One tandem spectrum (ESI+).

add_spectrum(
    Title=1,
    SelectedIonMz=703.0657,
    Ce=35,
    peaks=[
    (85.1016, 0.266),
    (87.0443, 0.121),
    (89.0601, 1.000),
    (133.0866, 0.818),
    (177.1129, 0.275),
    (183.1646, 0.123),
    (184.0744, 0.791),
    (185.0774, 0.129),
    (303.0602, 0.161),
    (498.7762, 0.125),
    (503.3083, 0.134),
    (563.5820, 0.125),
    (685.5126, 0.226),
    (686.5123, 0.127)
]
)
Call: By mass alone: 87.0443 C4H7O2+, 85.1016 C6H13+. No formula scored well. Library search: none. Retention 5.4 min.

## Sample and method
Source: Homo sapiens
Acquired on: Obitrap ID-X Tribrid
Decomposition stage: Skeletonised
Method: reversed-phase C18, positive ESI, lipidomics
Time: 219 days post-mortem
Material: tibial bone
Clinical group: deceased body donor
Data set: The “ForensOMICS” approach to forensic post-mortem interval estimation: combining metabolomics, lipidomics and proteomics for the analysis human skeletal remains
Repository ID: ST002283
